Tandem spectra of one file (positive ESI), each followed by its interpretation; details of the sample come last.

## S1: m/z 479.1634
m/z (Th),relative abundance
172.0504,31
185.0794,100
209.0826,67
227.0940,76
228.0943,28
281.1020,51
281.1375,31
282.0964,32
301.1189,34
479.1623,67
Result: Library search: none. Tentative formulas, best first: C22H27N2O10+, score 0.09. tR 2.2 min.

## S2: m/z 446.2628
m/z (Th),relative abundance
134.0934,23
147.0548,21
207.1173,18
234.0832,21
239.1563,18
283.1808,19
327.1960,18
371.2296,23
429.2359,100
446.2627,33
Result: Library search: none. Tentative formulas, best first: C22H37N3NaO5+, score 0.09. Losses from the precursor: NH3 to 429.2359, C2H5NO2 to 371.2296. tR 2.6 min.

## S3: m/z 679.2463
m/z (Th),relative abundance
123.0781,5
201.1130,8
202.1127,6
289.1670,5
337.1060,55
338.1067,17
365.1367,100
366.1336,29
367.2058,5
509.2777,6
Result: Tentative composition C35H35N8O5S+. This scan alone may not settle the call. Confidence 0.66. tR 3.7 min.
Chance of each structure for C35H34N8O5S [M+H]+: 0.18 [C-]#[N+]C(=Cc1cc2c(s1)-c1ccc(N(C)CCOC(=O)NCc3ccc(COc4nc(N)nc5nc[nH]c45)cc3)cc1C2(C)C)C(=O)OC | 0.10 COC(=O)C(C#N)=Cc1cc2c(s1)-c1ccc(N(C)CCOC(=O)NCc3ccc(COc4nc(N)nc5nc[nH]c45)cc3)cc1C2(C)C | 0.72 not listed

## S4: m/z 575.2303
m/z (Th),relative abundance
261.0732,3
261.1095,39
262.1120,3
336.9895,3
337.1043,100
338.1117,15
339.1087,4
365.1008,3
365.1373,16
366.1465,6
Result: Tentative composition C31H36NaO9+. This scan alone may not settle the call. Confidence 0.69. tR 3.9 min.

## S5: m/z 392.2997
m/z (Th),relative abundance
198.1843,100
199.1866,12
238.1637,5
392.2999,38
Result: C20H42NO6+; most likely C20H41NO6 as [M+H]+. No structure assigned. Confidence 0.82. tR 4.7 min.
Chance of each structure for C20H41NO6 [M+H]+: 0.23 CCCCCCCCCC(=O)NCCOCCOCCOCCOCCO (in silico) | 0.77 not listed

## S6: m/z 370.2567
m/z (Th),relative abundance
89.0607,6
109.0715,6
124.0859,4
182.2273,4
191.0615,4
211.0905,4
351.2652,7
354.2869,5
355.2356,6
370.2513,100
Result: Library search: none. No formula scored well. By mass alone: 89.0607 C4H9O2+. tR 4.7 min.

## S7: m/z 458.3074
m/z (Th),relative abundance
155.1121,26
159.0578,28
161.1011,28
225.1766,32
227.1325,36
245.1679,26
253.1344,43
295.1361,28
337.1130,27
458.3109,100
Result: Composition C22H45NNaO7+; not identified further. Another ion of the same compound would help confirm this. Much of the strong signal is not assigned to this ion. tR 4.8 min.

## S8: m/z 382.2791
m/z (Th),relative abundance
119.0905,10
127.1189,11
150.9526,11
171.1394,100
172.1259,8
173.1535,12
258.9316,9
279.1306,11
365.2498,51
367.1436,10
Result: C18H40NO7+; most likely C18H36O7 as [M+NH4]+. No structure assigned. This scan alone may not settle the call. Confidence 0.91. tR 4.9 min.
Chance of each structure for C18H36O7 [M+NH4]+: 0.42 CCCCCCCC(=O)OCCOCCOCCOCCOCCO | 0.58 not listed

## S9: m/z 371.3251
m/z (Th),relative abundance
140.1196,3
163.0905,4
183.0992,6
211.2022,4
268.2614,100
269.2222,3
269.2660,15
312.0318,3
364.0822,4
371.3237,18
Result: Composition C21H43N2O3+; not identified further. Likely class: Carboxylic acids and derivatives. This scan alone may not settle the call. Confidence 0.96. tR 5.2 min.

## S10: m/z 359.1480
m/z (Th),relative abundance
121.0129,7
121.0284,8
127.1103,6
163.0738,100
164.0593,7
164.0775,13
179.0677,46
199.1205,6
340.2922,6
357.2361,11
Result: C20H23O6+; most likely C20H22O6 as [M+H]+. No structure assigned. This scan alone may not settle the call. Confidence 0.78. tR 5.2 min.

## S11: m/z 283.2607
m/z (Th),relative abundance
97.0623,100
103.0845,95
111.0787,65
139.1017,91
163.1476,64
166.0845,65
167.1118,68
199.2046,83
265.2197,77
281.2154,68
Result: Tentative composition C18H35O2+. This scan alone may not settle the call. Much of the strong signal is not assigned to this ion. tR 5.3 min.

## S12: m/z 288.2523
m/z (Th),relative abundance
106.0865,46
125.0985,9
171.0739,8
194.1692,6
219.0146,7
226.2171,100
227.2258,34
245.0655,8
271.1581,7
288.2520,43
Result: C16H34NO3+; most likely C16H33NO3 as [M+H]+. No structure assigned. Confidence 0.90. tR 5.3 min.
Chance of each structure for C16H33NO3 [M+H]+: 0.44 N-[2-(2-hydroxyethoxy)ethyl]dodecanamide, CCCCCCCCCCCC(=O)NCCOCCO | 0.03 N-decyl-4-(2-hydroxyethoxy)butanamide, CCCCCCCCCCNC(=O)CCCOCCO | 0.53 not listed

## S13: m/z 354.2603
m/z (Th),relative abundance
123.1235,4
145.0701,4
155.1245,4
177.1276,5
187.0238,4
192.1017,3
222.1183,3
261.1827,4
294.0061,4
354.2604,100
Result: Tentative composition C20H36NO4+. This scan alone may not settle the call. tR 5.4 min.

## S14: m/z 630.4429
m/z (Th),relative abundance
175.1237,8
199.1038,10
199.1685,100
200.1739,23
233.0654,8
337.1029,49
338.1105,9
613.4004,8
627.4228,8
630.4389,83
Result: Tentative composition C30H64NO12+. Another ion of the same compound would help confirm this. Confidence 0.51. tR 5.7 min.

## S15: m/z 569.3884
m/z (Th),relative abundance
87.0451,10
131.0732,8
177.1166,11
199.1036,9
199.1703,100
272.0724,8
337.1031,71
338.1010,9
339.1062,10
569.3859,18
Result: [M+H]+ of C28H56O11; best candidate, uncertain: CCCCCCCCCC(=O)OCCOCCOCCOCCOCCOCCOCCOCCOCCO. This scan alone may not settle the call. Confidence 0.62. tR 5.7 min.
Chance of each structure for C28H56O11 [M+H]+: 0.62 CCCCCCCCCC(=O)OCCOCCOCCOCCOCCOCCOCCOCCOCCO | 0.38 not listed

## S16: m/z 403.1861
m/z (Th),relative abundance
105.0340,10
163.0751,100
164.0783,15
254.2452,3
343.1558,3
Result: Fragment formulas: 163.0751 C10H11O2+, 105.0340 C7H5O+. Tentative composition C21H27N2O6+. Confidence 0.73. tR 6.1 min.

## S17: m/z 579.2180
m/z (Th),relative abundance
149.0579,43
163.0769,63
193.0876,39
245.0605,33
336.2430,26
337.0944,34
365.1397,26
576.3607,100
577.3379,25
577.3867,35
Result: Tentative composition C32H35O10+. This scan alone may not settle the call. Much of the strong signal is not assigned to this ion. tR 6.6 min.

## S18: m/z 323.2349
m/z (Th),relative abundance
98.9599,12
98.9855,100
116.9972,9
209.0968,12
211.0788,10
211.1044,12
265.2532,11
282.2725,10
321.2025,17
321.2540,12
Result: Composition C16H36O4P+; not identified further. Likely class: Organic phosphoric acids and derivatives. This scan alone may not settle the call. Confidence 0.93. tR 6.6 min.
Chance of each structure for C16H35O4P [M+H]+: 0.17 Bis(2-ethylhexyl) phosphate, CCCCC(CC)COP(=O)(O)OCC(CC)CCCC | 0.04 dioctyl hydrogen phosphate, CCCCCCCCOP(=O)(O)OCCCCCCCC | 0.79 not listed

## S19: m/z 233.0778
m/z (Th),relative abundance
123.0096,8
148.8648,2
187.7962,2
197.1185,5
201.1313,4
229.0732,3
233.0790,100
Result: Tentative composition C11H14NaO4+. This scan alone may not settle the call. tR 7.1 min.

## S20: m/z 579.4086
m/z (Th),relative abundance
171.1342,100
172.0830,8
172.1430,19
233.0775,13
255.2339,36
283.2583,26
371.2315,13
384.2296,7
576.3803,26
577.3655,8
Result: Tentative composition C30H59O10+. Another ion of the same compound would help confirm this. Much of the strong signal is not assigned to this ion. tR 7.3 min.

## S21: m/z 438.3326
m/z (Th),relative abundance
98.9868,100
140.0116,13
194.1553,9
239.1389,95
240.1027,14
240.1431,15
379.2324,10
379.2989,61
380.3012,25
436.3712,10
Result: Fragments: 379.2989 C20H44O4P+, 239.1389 C10H24O4P+, 194.1553 C12H20NO+. Tentative composition C22H49NO5P+. Confidence 0.57. tR 7.9 min.

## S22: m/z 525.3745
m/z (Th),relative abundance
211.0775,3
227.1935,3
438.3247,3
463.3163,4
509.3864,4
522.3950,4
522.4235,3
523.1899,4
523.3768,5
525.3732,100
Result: Composition C28H54NaO7+; not identified further. Another ion of the same compound would help confirm this. tR 8.4 min.

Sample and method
Organism: Homo sapiens
Acquired on: maXis
Clinical group: deceased
Extract: 80% methanol
Treatment: decomposition of donor body outdoors
Method: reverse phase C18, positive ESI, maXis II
Material: skin swab
Dataset: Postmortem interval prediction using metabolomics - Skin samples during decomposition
